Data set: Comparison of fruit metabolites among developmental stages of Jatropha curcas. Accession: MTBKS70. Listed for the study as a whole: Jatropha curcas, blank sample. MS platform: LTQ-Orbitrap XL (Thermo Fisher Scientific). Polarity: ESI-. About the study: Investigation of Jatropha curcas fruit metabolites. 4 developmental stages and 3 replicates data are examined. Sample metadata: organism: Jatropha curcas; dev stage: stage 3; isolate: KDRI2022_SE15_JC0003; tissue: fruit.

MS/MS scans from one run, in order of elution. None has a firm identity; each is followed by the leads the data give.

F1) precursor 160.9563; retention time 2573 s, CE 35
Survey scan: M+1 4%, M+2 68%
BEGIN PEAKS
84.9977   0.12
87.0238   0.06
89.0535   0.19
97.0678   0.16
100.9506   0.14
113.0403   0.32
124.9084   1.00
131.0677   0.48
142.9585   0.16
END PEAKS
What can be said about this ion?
Ion formula probably C6H3Cl2O-. May be an in-source fragment. Some main peaks are unassigned, so the spectrum may be mixed.

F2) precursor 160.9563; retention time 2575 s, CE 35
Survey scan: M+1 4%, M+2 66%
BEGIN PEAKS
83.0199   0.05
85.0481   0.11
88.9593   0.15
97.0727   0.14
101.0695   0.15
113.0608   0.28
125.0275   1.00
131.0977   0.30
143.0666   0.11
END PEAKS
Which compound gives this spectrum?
Ion formula probably C6H3Cl2O-. May be an in-source fragment. Some main peaks are unassigned, so the spectrum may be mixed.

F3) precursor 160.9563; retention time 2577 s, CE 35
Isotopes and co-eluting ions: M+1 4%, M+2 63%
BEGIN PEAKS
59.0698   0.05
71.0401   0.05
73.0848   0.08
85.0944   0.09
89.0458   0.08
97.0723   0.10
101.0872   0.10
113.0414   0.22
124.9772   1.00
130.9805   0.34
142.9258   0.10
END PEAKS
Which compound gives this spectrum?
Ion formula probably C6H3Cl2O-. May be an in-source fragment. Some main peaks are unassigned, so the spectrum may be mixed.

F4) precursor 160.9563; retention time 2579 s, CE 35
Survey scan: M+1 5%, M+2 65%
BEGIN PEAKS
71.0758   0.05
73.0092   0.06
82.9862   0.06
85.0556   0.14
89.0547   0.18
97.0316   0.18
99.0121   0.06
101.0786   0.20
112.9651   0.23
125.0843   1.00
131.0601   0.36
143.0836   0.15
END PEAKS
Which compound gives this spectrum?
Ion formula probably C6H3Cl2O-. May be an in-source fragment. Some main peaks are unassigned, so the spectrum may be mixed.

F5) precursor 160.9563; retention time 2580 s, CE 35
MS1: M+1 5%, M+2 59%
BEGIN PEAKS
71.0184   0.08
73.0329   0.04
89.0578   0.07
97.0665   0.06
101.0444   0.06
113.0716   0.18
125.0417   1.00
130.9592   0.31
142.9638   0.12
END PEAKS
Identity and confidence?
Ion formula probably C6H3Cl2O-. May be an in-source fragment. Some main peaks are unassigned, so the spectrum may be mixed.

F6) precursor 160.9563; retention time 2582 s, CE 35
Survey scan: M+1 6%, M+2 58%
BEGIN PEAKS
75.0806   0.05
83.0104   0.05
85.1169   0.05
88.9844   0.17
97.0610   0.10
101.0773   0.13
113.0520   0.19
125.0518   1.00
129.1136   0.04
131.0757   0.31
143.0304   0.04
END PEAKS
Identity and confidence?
Ion formula probably C6H3Cl2O-. May be an in-source fragment. Some main peaks are unassigned, so the spectrum may be mixed.

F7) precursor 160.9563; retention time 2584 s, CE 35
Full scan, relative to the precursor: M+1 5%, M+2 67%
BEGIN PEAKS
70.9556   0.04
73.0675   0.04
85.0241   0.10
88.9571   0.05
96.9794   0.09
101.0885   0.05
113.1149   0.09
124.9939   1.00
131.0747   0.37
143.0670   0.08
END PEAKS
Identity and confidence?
Ion formula C6H3Cl2O-; adduct and structure open. May be an in-source fragment. Some main peaks are unassigned, so the spectrum may be mixed.

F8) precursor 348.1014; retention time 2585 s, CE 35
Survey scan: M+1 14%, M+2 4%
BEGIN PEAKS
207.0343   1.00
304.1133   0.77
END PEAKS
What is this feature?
Tentatively Ampicillin, CC1(C)SC2C(NC(=O)C(N)c3ccccc3)C(=O)N2C1C(=O)O or a related isomer (C16H19N3O4S, [M-H]-). A better scan would help confirm this. Confidence 0.56.
Peak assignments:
  304.1133: C15H18N3O2S- (loss of CO2)
Candidates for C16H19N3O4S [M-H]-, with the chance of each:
  Ampicillin, CC1(C)SC2C(NC(=O)C(N)c3ccccc3)C(=O)N2C1C(=O)O (56%)
  CC1(C)SC2CN(NC(=O)Cc3ccccc3)C(=O)N2C1C(=O)O (6%)
  Penicillin T, CC1(C)SC2C(NC(=O)Cc3ccc(N)cc3)C(=O)N2C1C(=O)O (6%)
  cephradine, CC1=C(C(=O)O)N2C(=O)C(NC(=O)C(N)C3=CCC=CC3)C2SC1 (4%)
  something else (28%)

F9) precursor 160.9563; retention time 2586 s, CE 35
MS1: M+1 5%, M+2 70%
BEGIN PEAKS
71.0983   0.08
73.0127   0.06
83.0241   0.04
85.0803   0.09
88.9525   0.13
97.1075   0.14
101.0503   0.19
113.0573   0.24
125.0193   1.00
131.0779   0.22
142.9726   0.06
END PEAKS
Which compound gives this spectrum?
Ion formula C6H3Cl2O-; adduct and structure open. May be an in-source fragment. Some main peaks are unassigned, so the spectrum may be mixed.

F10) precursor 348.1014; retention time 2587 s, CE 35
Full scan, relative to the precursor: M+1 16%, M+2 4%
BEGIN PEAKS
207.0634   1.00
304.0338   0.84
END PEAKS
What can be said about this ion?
Tentatively Ampicillin, CC1(C)SC2C(NC(=O)C(N)c3ccccc3)C(=O)N2C1C(=O)O or a related isomer (C16H19N3O4S, [M-H]-). A better scan would help confirm this. Confidence 0.56.
Candidates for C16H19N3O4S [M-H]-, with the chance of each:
  Ampicillin, CC1(C)SC2C(NC(=O)C(N)c3ccccc3)C(=O)N2C1C(=O)O (56%)
  CC1(C)SC2CN(NC(=O)Cc3ccccc3)C(=O)N2C1C(=O)O (6%)
  Penicillin T, CC1(C)SC2C(NC(=O)Cc3ccc(N)cc3)C(=O)N2C1C(=O)O (6%)
  cephradine, CC1=C(C(=O)O)N2C(=O)C(NC(=O)C(N)C3=CCC=CC3)C2SC1 (4%)
  something else (28%)

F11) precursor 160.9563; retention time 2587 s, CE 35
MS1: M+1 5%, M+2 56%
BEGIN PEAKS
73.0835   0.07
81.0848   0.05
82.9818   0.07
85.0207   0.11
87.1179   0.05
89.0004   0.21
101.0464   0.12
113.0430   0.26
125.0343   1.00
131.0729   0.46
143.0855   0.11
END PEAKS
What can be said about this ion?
Ion formula C6H3Cl2O-; adduct and structure open. A better scan would help confirm this. Some main peaks are unassigned, so the spectrum may be mixed.

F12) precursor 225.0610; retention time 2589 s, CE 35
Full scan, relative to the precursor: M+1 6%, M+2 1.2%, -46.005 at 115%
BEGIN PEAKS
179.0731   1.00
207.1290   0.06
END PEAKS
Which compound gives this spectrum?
Ion formula probably C7H13O8-. Some main peaks are unassigned, so the spectrum may be mixed.

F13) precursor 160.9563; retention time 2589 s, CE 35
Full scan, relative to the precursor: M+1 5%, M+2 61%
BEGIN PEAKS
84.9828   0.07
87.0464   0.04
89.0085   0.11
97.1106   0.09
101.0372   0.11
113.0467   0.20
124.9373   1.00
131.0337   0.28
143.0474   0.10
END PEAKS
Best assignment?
Ion formula C6H3Cl2O-; adduct and structure open. A better scan would help confirm this.

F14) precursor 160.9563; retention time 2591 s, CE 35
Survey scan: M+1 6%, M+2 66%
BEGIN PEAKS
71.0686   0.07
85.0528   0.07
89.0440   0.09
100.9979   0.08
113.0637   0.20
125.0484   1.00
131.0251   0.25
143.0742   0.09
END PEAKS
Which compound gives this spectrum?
Ion formula C6H3Cl2O-; adduct and structure open. A better scan would help confirm this. Some main peaks are unassigned, so the spectrum may be mixed.

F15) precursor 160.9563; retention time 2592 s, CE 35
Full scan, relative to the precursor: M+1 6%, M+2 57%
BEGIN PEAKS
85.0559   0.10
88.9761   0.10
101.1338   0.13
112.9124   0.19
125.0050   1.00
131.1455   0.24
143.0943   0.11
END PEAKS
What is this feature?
Ion formula C6H3Cl2O-; adduct and structure open. A better scan would help confirm this. Some main peaks are unassigned, so the spectrum may be mixed.

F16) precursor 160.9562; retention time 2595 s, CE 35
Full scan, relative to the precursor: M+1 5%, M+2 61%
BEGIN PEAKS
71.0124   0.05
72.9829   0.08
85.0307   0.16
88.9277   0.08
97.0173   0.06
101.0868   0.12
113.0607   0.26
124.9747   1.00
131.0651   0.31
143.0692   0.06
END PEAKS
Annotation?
Ion formula C6H3Cl2O-; adduct and structure open. A better scan would help confirm this. Some main peaks are unassigned, so the spectrum may be mixed.

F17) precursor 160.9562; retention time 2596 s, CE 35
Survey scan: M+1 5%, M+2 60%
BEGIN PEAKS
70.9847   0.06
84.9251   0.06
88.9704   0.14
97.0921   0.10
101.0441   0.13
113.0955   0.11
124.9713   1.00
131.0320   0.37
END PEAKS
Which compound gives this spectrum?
Ion formula C6H3Cl2O-; adduct and structure open. A better scan would help confirm this. Some main peaks are unassigned, so the spectrum may be mixed.

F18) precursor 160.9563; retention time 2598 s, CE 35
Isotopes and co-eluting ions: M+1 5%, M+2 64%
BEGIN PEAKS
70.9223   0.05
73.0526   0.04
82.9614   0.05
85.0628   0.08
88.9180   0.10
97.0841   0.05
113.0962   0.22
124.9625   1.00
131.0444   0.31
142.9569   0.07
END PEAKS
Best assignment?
Ion formula C6H3Cl2O-; adduct and structure open. A better scan would help confirm this. Some main peaks are unassigned, so the spectrum may be mixed.

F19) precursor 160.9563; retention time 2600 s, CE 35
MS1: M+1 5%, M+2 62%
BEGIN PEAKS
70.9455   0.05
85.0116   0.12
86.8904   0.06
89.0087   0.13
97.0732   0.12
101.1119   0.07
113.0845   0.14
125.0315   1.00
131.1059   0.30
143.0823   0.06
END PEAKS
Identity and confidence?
Ion formula C6H3Cl2O-; adduct and structure open. A better scan would help confirm this. Some main peaks are unassigned, so the spectrum may be mixed.
